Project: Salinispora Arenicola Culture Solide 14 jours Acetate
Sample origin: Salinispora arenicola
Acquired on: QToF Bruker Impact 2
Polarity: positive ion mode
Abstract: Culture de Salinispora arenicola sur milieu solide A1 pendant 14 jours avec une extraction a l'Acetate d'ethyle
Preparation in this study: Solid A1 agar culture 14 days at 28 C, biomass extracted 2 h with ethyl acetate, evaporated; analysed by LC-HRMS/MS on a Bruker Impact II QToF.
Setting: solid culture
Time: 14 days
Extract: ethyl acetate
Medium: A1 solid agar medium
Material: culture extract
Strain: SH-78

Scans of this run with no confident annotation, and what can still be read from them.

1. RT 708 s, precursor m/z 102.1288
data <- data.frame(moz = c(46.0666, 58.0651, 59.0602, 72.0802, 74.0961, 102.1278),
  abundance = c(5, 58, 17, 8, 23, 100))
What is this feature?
[M+H]+ of C6H15N, probably Triethylamine, CCN(CC)CC. Confidence 0.82.
Structure candidates for C6H15N [M+H]+, most likely first: Triethylamine, CCN(CC)CC 82% | something else 18%
Annotated peaks: m/z 58.0651 C3H8N+ (C3H8 lost) | m/z 72.0802 C4H10N+ (C2H6 lost) | m/z 74.0961 C4H12N+ (C2H4 lost) | m/z 102.1278 C6H16N+ (precursor)

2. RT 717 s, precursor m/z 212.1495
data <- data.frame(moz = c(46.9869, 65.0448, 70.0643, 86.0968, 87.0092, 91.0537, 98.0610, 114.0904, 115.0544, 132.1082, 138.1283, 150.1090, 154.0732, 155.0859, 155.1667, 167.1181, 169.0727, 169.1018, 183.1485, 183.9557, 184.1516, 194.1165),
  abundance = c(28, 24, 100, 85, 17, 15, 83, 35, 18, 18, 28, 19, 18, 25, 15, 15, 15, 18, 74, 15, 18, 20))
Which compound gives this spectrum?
[M+H]+ of C11H18N2O2; a weak lead is Cyclo(proline-leucine), CC(C)CC1NC(=O)C2CCCN2C1=O or something close to it. What was isolated is the M+1 isotope of that ion. Confidence 0.70.

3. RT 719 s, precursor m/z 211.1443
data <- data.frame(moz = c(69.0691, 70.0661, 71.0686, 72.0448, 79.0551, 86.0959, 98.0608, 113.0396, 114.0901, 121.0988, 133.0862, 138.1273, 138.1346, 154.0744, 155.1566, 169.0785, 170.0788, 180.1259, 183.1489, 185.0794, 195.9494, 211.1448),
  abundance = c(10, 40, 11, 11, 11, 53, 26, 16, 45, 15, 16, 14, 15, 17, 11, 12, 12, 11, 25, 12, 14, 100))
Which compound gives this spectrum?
[M+H]+ of C11H18N2O2; a weak lead is Cyclo(proline-leucine), CC(C)CC1NC(=O)C2CCCN2C1=O or something close to it.

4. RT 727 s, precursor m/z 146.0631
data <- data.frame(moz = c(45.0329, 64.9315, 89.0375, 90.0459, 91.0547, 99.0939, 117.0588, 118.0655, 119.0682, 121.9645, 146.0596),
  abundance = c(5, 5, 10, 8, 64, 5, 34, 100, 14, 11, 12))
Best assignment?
Ion formula probably C9H8NO+. A better scan would help confirm this. Confidence 0.61.
Annotated peaks: m/z 89.0375 C7H5+ (C2H3NO lost) | m/z 91.0547 C7H7+ (C2HNO lost) | m/z 118.0655 C8H8N+ (CO lost) | m/z 146.0596 C9H8NO+ (precursor)

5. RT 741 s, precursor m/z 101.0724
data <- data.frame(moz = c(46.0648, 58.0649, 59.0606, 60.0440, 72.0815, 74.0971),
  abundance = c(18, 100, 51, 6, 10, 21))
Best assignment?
Ion formula probably C4H9N2O+. Confidence 0.81.
Annotated peaks: m/z 46.0648 C2H8N+ (C2HNO lost) | m/z 58.0649 C3H8N+ (HNCO lost) | m/z 59.0606 C2H7N2+ (C2H2O lost) | m/z 60.0440 C2H6NO+ (C2H3N lost)

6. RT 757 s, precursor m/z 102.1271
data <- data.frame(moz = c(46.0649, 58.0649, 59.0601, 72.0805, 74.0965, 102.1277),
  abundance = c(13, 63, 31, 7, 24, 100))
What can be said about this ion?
[M+H]+ of C6H15N, probably Triethylamine, CCN(CC)CC. Confidence 0.82.
Structure candidates for C6H15N [M+H]+, most likely first: Triethylamine, CCN(CC)CC 82% | something else 18%
Annotated peaks: m/z 46.0649 C2H8N+ (C4H8 lost) | m/z 58.0649 C3H8N+ (C3H8 lost) | m/z 72.0805 C4H10N+ (C2H6 lost) | m/z 74.0965 C4H12N+ (C2H4 lost) | m/z 102.1277 C6H16N+ (precursor)

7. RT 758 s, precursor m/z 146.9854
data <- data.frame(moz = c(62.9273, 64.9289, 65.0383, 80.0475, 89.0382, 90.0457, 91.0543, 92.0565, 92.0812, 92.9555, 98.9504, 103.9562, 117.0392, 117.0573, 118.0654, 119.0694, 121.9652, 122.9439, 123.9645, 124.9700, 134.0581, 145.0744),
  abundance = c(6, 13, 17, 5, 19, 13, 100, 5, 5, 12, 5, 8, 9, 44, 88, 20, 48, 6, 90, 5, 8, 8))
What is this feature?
Reads as inorganic or metal-containing ion. Confidence 0.80.

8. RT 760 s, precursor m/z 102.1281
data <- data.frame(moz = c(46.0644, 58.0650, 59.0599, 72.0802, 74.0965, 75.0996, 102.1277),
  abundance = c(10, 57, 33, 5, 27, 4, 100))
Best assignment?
[M+H]+ of C6H15N, probably Triethylamine, CCN(CC)CC. Confidence 0.82.
Structure candidates for C6H15N [M+H]+, most likely first: Triethylamine, CCN(CC)CC 82% | something else 18%
Annotated peaks: m/z 46.0644 C2H8N+ (C4H8 lost) | m/z 58.0650 C3H8N+ (C3H8 lost) | m/z 72.0802 C4H10N+ (C2H6 lost) | m/z 74.0965 C4H12N+ (C2H4 lost) | m/z 102.1277 C6H16N+ (precursor)

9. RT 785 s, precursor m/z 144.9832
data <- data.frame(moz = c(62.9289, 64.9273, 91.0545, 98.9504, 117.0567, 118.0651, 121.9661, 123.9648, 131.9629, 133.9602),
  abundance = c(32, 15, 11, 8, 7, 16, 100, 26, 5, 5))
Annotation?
Reads as inorganic or metal-containing ion. Confidence 0.80.

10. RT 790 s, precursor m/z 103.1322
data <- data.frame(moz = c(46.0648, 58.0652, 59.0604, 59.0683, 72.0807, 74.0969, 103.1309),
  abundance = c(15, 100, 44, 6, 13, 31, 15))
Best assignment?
[M+H]+ of C6H15N, probably Triethylamine, CCN(CC)CC. What was isolated is the M+1 isotope of that ion. Confidence 0.78.

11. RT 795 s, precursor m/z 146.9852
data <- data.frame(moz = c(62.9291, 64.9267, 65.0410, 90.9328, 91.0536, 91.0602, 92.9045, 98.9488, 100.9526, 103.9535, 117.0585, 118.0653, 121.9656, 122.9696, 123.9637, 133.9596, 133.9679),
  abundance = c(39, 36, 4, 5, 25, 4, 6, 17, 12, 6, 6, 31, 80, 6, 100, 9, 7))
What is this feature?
Reads as inorganic or metal-containing ion. Confidence 0.80.

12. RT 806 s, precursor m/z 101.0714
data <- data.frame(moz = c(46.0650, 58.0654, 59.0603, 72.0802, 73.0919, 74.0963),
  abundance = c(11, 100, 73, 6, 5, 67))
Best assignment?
Likely formula C4H8N2O ([M+H]+, ion C4H9N2O+). Confidence 0.87.
Annotated peaks: m/z 46.0650 C2H8N+ (C2HNO lost) | m/z 58.0654 C3H8N+ (HNCO lost) | m/z 59.0603 C2H7N2+ (C2H2O lost)

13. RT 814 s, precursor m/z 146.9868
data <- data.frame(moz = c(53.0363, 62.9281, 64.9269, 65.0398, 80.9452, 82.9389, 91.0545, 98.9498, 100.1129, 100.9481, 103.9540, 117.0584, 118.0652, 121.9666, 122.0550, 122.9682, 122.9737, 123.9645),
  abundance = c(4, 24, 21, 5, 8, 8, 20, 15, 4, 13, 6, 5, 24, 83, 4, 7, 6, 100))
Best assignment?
Reads as inorganic or metal-containing ion. Confidence 0.80.

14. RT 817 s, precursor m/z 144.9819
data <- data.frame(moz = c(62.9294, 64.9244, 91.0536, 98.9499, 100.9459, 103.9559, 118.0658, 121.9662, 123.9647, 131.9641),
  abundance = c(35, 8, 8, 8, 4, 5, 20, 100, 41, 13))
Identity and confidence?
Reads as inorganic or metal-containing ion. Confidence 0.80.

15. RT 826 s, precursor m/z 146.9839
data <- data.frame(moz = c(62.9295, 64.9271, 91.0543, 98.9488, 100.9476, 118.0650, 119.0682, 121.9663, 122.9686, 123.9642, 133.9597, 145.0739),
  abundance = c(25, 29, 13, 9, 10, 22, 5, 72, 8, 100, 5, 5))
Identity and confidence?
Reads as inorganic or metal-containing ion. Confidence 0.80.

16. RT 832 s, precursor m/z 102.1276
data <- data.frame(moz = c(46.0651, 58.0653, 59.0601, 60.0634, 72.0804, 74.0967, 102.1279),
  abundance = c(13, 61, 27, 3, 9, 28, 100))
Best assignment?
[M+H]+ of C6H15N, probably Triethylamine, CCN(CC)CC. Confidence 0.82.
Structure candidates for C6H15N [M+H]+, most likely first: Triethylamine, CCN(CC)CC 82% | something else 18%
Annotated peaks: m/z 46.0651 C2H8N+ (C4H8 lost) | m/z 58.0653 C3H8N+ (C3H8 lost) | m/z 72.0804 C4H10N+ (C2H6 lost) | m/z 74.0967 C4H12N+ (C2H4 lost) | m/z 102.1279 C6H16N+ (precursor)

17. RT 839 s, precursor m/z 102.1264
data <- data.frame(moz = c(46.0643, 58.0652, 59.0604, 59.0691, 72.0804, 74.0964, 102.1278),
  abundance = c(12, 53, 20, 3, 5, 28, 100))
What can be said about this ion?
[M+H]+ of C6H15N, probably Triethylamine, CCN(CC)CC. Confidence 0.82.
Structure candidates for C6H15N [M+H]+, most likely first: Triethylamine, CCN(CC)CC 82% | something else 18%
Annotated peaks: m/z 46.0643 C2H8N+ (C4H8 lost) | m/z 58.0652 C3H8N+ (C3H8 lost) | m/z 72.0804 C4H10N+ (C2H6 lost) | m/z 74.0964 C4H12N+ (C2H4 lost) | m/z 102.1278 C6H16N+ (precursor)

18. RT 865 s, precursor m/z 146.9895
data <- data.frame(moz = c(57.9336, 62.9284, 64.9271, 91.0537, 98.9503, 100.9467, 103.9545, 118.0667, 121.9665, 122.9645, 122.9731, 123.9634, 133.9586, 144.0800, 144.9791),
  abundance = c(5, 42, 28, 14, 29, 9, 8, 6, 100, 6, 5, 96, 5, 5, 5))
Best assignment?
Reads as inorganic or metal-containing ion. Confidence 0.80.

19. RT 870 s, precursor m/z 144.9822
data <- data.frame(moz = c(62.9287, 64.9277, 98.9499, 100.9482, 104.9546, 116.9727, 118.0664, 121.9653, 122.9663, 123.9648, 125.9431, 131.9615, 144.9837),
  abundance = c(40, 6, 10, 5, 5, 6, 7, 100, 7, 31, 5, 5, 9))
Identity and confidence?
Reads as inorganic or metal-containing ion. Confidence 0.80.

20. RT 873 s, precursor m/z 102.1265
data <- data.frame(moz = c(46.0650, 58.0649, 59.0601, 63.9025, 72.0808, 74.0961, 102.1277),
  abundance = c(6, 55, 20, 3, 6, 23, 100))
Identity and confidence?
[M+H]+ of C6H15N, probably Triethylamine, CCN(CC)CC. Confidence 0.82.
Structure candidates for C6H15N [M+H]+, most likely first: Triethylamine, CCN(CC)CC 82% | something else 18%
Annotated peaks: m/z 46.0650 C2H8N+ (C4H8 lost) | m/z 58.0649 C3H8N+ (C3H8 lost) | m/z 72.0808 C4H10N+ (C2H6 lost) | m/z 74.0961 C4H12N+ (C2H4 lost) | m/z 102.1277 C6H16N+ (precursor)

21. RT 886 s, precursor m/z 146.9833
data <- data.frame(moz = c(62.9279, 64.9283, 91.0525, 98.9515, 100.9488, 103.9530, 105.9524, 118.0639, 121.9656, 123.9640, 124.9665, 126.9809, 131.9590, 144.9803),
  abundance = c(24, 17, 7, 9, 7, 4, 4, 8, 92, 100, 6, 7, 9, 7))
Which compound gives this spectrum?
Reads as inorganic or metal-containing ion. Confidence 0.80.

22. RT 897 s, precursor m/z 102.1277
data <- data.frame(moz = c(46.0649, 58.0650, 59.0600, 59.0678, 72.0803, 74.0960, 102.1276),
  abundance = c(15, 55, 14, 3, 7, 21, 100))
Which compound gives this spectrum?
[M+H]+ of C6H15N, probably Triethylamine, CCN(CC)CC. Confidence 0.82.
Structure candidates for C6H15N [M+H]+, most likely first: Triethylamine, CCN(CC)CC 82% | something else 18%
Annotated peaks: m/z 46.0649 C2H8N+ (C4H8 lost) | m/z 58.0650 C3H8N+ (C3H8 lost) | m/z 72.0803 C4H10N+ (C2H6 lost) | m/z 74.0960 C4H12N+ (C2H4 lost) | m/z 102.1276 C6H16N+ (precursor)
